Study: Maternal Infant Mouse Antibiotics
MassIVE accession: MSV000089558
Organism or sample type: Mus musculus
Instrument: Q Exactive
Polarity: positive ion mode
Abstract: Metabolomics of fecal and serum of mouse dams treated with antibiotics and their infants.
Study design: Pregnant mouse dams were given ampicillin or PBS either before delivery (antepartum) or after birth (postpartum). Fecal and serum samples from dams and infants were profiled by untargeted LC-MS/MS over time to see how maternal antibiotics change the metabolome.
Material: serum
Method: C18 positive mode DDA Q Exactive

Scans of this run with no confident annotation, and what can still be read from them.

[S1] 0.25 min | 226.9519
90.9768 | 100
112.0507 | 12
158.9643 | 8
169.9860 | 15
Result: Reads as inorganic or metal-containing ion. Estimated probability 0.80.

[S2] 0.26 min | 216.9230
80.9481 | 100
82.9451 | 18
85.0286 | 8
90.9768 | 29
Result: Likely salt cluster ion: C2O2ClF3Na3+. Estimated probability 0.97.

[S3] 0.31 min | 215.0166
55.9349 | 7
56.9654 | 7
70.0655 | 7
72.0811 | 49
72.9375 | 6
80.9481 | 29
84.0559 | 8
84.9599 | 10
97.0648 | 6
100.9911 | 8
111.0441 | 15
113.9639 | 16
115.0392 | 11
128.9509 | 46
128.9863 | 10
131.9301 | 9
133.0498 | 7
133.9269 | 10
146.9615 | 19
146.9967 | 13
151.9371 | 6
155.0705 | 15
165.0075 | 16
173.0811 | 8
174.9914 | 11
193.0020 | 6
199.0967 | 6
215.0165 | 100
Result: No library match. No formula scored well. By mass alone: 115.0392 C5H7O3+.

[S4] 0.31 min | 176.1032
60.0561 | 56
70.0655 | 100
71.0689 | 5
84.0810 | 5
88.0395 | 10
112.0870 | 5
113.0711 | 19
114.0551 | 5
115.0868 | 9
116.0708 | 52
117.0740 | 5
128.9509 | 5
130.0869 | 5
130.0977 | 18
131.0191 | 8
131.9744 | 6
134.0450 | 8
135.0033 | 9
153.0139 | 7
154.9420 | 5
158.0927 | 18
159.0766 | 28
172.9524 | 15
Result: Likely Citrulline, NC(=O)NCCCC(N)C(=O)O (C6H13N3O3, [M+H]+). Class: Carboxylic acids and derivatives. Estimated probability 0.87.
Ranked candidates for C6H13N3O3 [M+H]+: Citrulline, NC(=O)NCCCC(N)C(=O)O 87%; not listed 13%
Fragment ions: 70.0655 C4H8N+; 84.0810 C5H10N+ loss of CH4N2O3; 88.0395 C3H6NO2+ loss of C3H8N2O; 112.0870 C5H10N3+ loss of CH2O2 + H2O; 113.0711 C5H9N2O+ loss of CH5NO2; 114.0551 C5H8NO2+ loss of CH6N2O; 115.0868 C5H11N2O+ loss of CH3NO2; 116.0708 C5H10NO2+ from *CCCC(N)C(=O)O; 130.0977 C5H12N3O+ loss of CH2O2; 158.0927 C6H12N3O2+ loss of H2O; 159.0766 C6H11N2O3+ loss of NH3

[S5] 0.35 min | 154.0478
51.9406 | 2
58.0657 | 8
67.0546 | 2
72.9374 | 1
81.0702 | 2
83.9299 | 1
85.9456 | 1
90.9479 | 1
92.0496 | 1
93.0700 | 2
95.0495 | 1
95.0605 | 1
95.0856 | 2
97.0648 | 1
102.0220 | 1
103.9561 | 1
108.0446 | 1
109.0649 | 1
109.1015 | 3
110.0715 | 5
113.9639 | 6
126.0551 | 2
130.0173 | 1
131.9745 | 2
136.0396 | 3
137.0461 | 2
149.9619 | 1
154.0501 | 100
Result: Ion C7H8NO3+, likely [M+H]+ of C7H7NO3; structure open.

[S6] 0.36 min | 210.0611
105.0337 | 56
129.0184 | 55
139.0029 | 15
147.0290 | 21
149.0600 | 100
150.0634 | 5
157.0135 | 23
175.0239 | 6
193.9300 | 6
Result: Likely Citric acid, O=C(O)CC(O)(CC(=O)O)C(=O)O (C6H8O7, [M+NH4]+). Much of the strong signal is not assigned to this ion.

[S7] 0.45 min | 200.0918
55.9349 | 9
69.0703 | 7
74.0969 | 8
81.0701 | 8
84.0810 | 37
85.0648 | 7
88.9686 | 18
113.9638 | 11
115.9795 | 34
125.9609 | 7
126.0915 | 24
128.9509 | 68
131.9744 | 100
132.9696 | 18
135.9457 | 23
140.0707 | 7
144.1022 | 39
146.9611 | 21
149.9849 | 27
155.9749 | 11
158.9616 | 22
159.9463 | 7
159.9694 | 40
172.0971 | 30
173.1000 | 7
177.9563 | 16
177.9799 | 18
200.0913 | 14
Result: Ion formula C9H14NO4+; adduct and structure open. A better scan would help confirm this. Much of the strong signal is not assigned to this ion.

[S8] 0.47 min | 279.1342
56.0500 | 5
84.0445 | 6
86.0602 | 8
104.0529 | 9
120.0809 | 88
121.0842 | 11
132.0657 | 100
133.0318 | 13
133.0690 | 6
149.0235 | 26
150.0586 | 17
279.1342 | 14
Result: Likely NC(Cc1ccccc1)C(=O)N1CC(O)CC1C(=O)O or a close isomer (C14H18N2O4, [M+H]+). Class: Carboxylic acids and derivatives. Estimated probability 0.74.
Ranked candidates for C14H18N2O4 [M+H]+: NC(Cc1ccccc1)C(=O)N1CC(O)CC1C(=O)O 74%; not listed 26%
Fragment ions: 56.0500 C3H6N+; 84.0445 C4H6NO+; 86.0602 C4H8NO+; 120.0809 C8H10N+; 132.0657 C5H10NO3+; 149.0235 C8H5O3+; 279.1342 C14H19N2O4+ (precursor)

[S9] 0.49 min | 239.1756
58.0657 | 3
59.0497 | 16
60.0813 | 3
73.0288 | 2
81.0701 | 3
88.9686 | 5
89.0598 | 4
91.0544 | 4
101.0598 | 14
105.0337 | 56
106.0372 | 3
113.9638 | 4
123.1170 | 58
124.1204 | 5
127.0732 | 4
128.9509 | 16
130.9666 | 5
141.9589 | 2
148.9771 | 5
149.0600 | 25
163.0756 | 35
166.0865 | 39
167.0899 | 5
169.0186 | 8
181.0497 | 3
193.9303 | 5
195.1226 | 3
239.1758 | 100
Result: Tentative composition C13H23N2O2+. This spectrum alone may not be enough to confirm it. Estimated probability 0.82.
Ranked candidates: 1-(2,2,6,6-tetramethylpiperidin-4-yl)pyrrolidine-2,5-dione, CC1(C)CC(N2C(=O)CCC2=O)CC(C)(C)N1 as [M+H]+ 21%; 1-(2,2,6,6-tetramethylpiperidin-4-yl)pyrrolidine-2,4-dione, CC1(C)CC(N2CC(=O)CC2=O)CC(C)(C)N1 as [M+H]+ 7%; 3-(2,2,6,6-tetramethylpiperidin-4-yl)pyrrolidine-2,5-dione, CC1(C)CC(C2CC(=O)NC2=O)CC(C)(C)N1 as [M+H]+ 6%; CC1(C)CC(NC(=O)CCC(=O)O)CC(C)(C)N1 as [M+H-H2O]+ 3%; not listed 63%
Fragment ions: 58.0657 C3H8N+; 59.0497 C3H7O+; 60.0813 C3H10N+; 73.0288 C3H5O2+; 81.0701 C6H9+; 91.0544 C7H7+; 101.0598 C5H9O2+; 105.0337 C7H5O+; 123.1170 C9H15+; 166.0865 C9H12NO2+ loss of C4H11N; 239.1758 C13H23N2O2+ (precursor)

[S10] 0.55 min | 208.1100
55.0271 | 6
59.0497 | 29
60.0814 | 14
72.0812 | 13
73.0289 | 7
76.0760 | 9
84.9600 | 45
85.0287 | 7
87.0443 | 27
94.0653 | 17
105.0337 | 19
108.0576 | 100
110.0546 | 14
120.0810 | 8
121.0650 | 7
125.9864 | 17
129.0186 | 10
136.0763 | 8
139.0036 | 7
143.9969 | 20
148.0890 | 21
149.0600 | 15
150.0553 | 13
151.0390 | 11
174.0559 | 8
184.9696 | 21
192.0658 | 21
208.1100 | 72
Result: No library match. No formula scored well. Mass differences fit C2H4O2 to 148.0890. By mass alone: 136.0763 C8H10NO+, 121.0650 C8H9O+, 120.0810 C8H10N+, 94.0653 C6H8N+, 87.0443 C4H7O2+, 85.0287 C4H5O2+, 76.0760 C3H10NO+, 73.0289 C3H5O2+, 72.0812 C4H10N+.

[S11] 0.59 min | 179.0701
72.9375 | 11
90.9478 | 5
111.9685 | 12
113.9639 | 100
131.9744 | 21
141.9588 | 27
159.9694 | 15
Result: Reads as inorganic or metal-containing ion. Estimated probability 0.80.

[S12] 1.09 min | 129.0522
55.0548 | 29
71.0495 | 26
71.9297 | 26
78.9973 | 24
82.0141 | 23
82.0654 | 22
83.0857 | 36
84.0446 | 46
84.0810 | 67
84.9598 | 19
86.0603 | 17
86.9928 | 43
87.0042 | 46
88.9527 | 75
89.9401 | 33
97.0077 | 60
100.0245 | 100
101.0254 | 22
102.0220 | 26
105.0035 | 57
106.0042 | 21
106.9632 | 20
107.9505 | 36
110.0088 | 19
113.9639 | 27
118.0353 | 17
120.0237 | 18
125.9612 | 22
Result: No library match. No formula scored well. Mass differences fit C3H6 to 87.0042. By mass alone: 84.0446 C4H6NO+. Possible markers: 84.0446 (glutamate or glutamine fragment).

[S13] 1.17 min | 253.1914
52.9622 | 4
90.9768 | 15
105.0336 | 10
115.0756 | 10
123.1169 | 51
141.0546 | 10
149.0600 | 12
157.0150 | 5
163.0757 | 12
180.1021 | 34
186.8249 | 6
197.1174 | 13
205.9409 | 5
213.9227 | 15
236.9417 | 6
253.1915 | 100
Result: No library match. Candidate ion formulas, none certain: C14H25N2O2+ 0.21. By mass alone: 123.1169 C9H15+, 115.0756 C6H11O2+.

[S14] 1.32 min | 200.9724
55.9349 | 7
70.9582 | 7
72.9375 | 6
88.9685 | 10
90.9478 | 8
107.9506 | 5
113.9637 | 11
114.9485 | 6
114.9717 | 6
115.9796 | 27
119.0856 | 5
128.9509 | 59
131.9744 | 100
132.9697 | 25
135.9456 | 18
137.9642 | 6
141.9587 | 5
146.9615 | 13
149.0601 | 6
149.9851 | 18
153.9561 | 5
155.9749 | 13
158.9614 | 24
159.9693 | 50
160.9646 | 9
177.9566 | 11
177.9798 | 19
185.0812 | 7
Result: Reads as inorganic or metal-containing ion. Estimated probability 0.80.

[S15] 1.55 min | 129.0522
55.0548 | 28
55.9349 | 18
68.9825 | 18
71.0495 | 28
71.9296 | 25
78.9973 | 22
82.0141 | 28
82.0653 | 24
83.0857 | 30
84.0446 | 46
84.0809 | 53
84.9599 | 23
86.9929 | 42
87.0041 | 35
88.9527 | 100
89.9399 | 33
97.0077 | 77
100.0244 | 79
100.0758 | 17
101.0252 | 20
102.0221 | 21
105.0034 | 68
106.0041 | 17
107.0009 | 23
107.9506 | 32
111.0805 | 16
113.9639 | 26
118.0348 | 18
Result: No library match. No formula scored well. Mass differences fit C3H6 to 87.0041. By mass alone: 84.0446 C4H6NO+. Possible markers: 84.0446 (glutamate or glutamine fragment).

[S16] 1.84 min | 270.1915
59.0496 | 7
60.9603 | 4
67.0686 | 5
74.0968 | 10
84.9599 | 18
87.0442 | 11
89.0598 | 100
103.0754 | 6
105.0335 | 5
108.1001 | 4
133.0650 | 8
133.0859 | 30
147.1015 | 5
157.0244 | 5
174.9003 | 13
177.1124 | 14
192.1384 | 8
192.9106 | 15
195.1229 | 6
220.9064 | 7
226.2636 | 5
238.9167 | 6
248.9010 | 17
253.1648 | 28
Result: [M+NH4]+ of C11H24O6; best candidate, uncertain: 2,5,8,11,14-Pentaoxahexadecan-16-ol, COCCOCCOCCOCCOCCO. Estimated probability 0.54.
Ranked candidates for C11H24O6 [M+NH4]+: 2,5,8,11,14-Pentaoxahexadecan-16-ol, COCCOCCOCCOCCOCCO 54%; OCCCOCCOCCOCCOCCO (in silico) 3%; not listed 43%
Fragment ions: 59.0496 C3H7O+; 87.0442 C4H7O2+; 89.0598 C4H9O2+; 103.0754 C5H11O2+; 105.0335 C7H5O+; 133.0650 C9H9O+; 133.0859 C6H13O3+; 147.1015 C7H15O3+; 177.1124 C8H17O4+ loss of C3H11NO2; 195.1229 C8H19O5+ loss of C3H9NO; 253.1648 C11H25O6+ loss of NH3

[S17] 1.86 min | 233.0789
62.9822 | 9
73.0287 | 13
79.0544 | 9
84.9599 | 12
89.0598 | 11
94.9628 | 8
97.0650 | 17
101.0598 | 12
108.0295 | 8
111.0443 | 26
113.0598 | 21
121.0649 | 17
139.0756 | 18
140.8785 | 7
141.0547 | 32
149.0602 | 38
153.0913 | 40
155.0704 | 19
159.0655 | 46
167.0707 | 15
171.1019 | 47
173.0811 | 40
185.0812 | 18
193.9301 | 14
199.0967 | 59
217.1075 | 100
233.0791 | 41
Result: Ion formula C11H14NaO4+; adduct and structure open. Class: Benzene and substituted derivatives. This ion alone may not settle the call. Estimated probability 0.95.
Fragment ions: 73.0287 C3H5O2+; 79.0544 C6H7+; 89.0598 C4H9O2+; 97.0650 C6H9O+; 101.0598 C5H9O2+; 111.0443 C6H7O2+; 113.0598 C6H9O2+; 121.0649 C8H9O+; 139.0756 C8H11O2+ loss of C3H3NaO2; 141.0547 C7H9O3+ loss of C4H5NaO; 149.0602 C9H9O2+ loss of C2H5NaO2; 153.0913 C9H13O2+ loss of C2HNaO2; 155.0704 C8H11O3+ loss of C3H3NaO; 159.0655 C7H11O4+ loss of C4H3Na; 167.0707 C9H11O3+ loss of C2H3NaO; 173.0811 C8H13O4+ loss of C3HNa; 185.0812 C9H13O4+ loss of C2HNa; 233.0791 C11H14NaO4+ (precursor)

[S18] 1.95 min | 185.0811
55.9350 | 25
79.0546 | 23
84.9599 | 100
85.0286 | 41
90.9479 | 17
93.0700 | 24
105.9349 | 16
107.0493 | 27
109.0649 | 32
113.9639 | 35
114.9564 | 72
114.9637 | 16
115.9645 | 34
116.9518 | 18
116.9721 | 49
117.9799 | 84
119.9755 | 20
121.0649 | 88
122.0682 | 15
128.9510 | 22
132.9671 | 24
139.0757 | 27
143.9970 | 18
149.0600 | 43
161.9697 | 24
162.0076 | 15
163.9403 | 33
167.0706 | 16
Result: Tentative composition C9H13O4+. Much of the strong signal is not assigned to this ion.

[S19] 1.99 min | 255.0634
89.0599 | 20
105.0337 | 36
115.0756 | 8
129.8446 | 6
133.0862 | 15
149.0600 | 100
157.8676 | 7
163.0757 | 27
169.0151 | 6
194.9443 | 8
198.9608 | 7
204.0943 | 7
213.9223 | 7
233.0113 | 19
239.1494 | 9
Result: Ion C10H16KO5+, likely [M+K]+ of C10H16O5; structure open. This ion alone may not settle the call. Estimated probability 0.89.
Fragment ions: 89.0599 C4H9O2+; 105.0337 C7H5O+; 115.0756 C6H11O2+; 133.0862 C6H13O3+; 149.0600 C9H9O2+; 163.0757 C10H11O2+ loss of H5KO3
